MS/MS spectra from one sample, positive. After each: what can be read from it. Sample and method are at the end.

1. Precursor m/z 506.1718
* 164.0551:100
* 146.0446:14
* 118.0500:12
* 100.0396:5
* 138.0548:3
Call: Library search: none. No formula scored well. Low-mass fragments fit 118.0500 C4H8NO3+, 100.0396 C4H6NO2+. It comes off at 111 s.

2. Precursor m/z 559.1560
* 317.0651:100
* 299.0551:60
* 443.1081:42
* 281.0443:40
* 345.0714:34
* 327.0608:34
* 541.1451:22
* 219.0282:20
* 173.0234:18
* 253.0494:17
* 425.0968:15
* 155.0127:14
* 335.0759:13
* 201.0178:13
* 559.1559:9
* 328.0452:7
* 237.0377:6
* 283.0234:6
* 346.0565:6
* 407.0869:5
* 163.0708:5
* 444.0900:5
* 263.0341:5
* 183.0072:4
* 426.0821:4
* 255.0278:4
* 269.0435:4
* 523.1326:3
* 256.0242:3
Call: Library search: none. Formula candidates: C26H27N2O12+ 0.56. Top candidate: [M+H]+ of C26H26N2O12. If C26H27N2O12+: main product ions: 541.1451 C26H25N2O11+, 443.1081 C21H19N2O9+, 425.0968 C21H17N2O8+, 407.0869 C21H15N2O7+, 346.0565 C16H12NO8+, 345.0714 C16H13N2O7+, 335.0759 C16H15O8+, 328.0452 C16H10NO7+, 327.0608 C16H11N2O6+, 317.0651 C16H13O7+, 299.0551 C16H11O6+, 281.0443 C16H9O5+, 253.0494 C15H9O4+, 219.0282 C11H7O5+, 163.0708 C5H11N2O4+. Losses from the precursor: H2O to 541.1451. It comes off at 112 s.

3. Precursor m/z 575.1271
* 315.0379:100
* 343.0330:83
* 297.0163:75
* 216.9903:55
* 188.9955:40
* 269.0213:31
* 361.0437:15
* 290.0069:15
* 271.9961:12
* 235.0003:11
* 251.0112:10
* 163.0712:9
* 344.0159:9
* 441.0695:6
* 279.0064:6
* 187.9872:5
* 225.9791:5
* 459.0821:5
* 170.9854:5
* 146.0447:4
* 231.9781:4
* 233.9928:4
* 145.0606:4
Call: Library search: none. No formula scored well. It comes off at 112 s.

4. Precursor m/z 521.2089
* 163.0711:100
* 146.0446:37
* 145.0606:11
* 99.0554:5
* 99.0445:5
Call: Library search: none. Formula candidates: C20H33N4O12+ 0.42. Low-mass fragments fit 145.0606 C5H9N2O3+, 99.0554 C4H7N2O+. It comes off at 112 s.

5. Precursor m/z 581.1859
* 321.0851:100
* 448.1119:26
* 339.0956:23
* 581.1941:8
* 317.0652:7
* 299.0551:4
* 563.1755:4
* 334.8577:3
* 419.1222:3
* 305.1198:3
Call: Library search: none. Formula candidates: C21H34N4O13P+ 0.09. It comes off at 114 s.

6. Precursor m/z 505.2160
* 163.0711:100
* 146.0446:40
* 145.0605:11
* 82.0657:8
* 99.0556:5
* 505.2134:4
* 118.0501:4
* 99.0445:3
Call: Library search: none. No formula scored well. Low-mass fragments fit 145.0605 C5H9N2O3+, 82.0657 C5H8N+. It comes off at 116 s.

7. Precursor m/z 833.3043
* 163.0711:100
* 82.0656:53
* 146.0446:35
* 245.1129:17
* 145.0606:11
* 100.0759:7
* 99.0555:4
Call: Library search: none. No formula scored well. Low-mass fragments fit 145.0606 C5H9N2O3+, 100.0759 C5H10NO+, 82.0656 C5H8N+. It comes off at 116 s.

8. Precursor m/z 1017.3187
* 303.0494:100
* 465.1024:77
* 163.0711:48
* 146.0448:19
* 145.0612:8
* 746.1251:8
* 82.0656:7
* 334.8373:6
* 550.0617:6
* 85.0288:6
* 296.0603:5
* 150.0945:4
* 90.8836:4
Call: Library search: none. No formula scored well. Low-mass fragments fit 85.0288 C4H5O2+, 82.0656 C5H8N+. It comes off at 116 s.

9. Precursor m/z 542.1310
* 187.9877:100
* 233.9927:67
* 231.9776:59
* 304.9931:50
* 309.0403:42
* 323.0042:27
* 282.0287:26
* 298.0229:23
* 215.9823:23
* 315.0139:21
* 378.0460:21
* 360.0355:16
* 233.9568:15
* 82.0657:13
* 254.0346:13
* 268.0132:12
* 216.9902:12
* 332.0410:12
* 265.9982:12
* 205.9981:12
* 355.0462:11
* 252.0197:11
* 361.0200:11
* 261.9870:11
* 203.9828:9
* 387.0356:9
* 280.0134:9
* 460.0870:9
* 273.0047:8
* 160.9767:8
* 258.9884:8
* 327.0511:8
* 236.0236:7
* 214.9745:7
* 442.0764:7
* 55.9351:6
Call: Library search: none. Formula candidates: C18H30N3O12P2+ 0.65. Top candidate: [M+H]+ of C18H29N3O12P2. If C18H30N3O12P2+: fragments: 460.0870 C13H24N3O11P2+, 442.0764 C13H22N3O10P2+, 387.0356 C10H17N2O10P2+, 361.0200 C8H15N2O10P2+, 355.0462 C10H17N2O8P2+, 323.0042 C5H13N2O10P2+, 304.9931 C5H11N2O9P2+, 265.9982 C7H10NO6P2+, 236.0236 C7H12NO4P2+, 233.9927 C3H10NO7P2+, 233.9568 C2H6NO8P2+, 231.9776 C3H8NO7P2+, 216.9902 C7H6O6P+, 215.9823 C3H8NO6P2+, 214.9745 C7H4O6P+, 205.9981 C2H10NO6P2+, 203.9828 C2H8NO6P2+, 187.9877 C2H8NO5P2+, 160.9767 CH7O5P2+, 82.0657 C5H8N+. It comes off at 137 s.

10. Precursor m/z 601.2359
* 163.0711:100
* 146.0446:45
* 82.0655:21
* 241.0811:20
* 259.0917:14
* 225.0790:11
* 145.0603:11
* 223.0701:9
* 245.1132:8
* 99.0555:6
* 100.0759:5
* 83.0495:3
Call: Tentative composition C24H41O17+. This ion alone may not settle the call. Much of the strong signal is not assigned to this ion. It comes off at 137 s.

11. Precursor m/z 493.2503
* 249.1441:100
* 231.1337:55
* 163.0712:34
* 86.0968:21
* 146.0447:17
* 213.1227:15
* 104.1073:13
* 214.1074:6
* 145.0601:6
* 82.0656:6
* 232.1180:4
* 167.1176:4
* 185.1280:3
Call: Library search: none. No formula scored well. Low-mass fragments fit 145.0601 C5H9N2O3+, 104.1073 C5H14NO+, 86.0968 C5H12N+, 82.0656 C5H8N+. Possible markers: 86.0968 (leucine or isoleucine immonium). It comes off at 137 s.

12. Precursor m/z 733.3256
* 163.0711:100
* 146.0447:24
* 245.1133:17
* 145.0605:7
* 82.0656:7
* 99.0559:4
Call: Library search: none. Formula candidates: C29H53N2O19+ 0.32. Low-mass fragments fit 145.0605 C5H9N2O3+, 82.0656 C5H8N+. It comes off at 137 s.

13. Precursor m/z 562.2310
* 562.2255:100 C28H36NO11+ precursor
* 382.1640:72 C22H24NO5+
* 544.2131:15
* 400.1744:14 C22H26NO6+
* 334.8453:12
* 370.1656:11 C21H24NO5+
* 334.8835:10
* 321.1084:9
* 447.8638:6
* 367.1424:6
* 334.9637:6
* 321.0735:5
* 228.1840:5
* 343.3860:5
* 194.2217:4
* 61.0166:4
* 62.9920:4
Call: The ion is C28H36NO11+. This scan alone may not settle the call. Estimated probability 0.95. It comes off at 208 s.

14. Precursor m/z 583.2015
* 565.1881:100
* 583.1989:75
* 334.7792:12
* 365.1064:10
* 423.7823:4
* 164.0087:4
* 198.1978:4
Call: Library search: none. No formula scored well. It comes off at 238 s.

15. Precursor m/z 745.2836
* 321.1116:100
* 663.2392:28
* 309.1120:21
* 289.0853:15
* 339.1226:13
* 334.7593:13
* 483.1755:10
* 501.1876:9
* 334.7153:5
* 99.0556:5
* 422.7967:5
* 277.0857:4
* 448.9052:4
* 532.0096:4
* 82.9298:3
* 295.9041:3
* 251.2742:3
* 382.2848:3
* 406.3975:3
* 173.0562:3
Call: Tentatively Eleutheroside E, COc1cc(C2OCC3C(c4cc(OC)c(OC5OC(CO)C(O)C(O)C5O)c(OC)c4)OCC23)cc(OC)c1OC1OC(CO)C(O)C(O)C1O or a related isomer (C34H46O18, [M+H]+). The selected precursor is its M+2 isotope peak. Estimated probability 0.58. It comes off at 240 s.

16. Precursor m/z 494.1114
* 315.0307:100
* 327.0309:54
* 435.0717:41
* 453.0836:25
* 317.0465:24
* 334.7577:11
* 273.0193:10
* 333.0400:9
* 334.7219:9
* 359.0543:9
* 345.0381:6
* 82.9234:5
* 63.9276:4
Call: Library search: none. No formula scored well. It comes off at 254 s.

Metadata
Organism or sample type: Hemerocallis
Mass spectrometer: Orbitrap Fusion
Setting: botanical garden, adult live plants
Material: leaf
Study: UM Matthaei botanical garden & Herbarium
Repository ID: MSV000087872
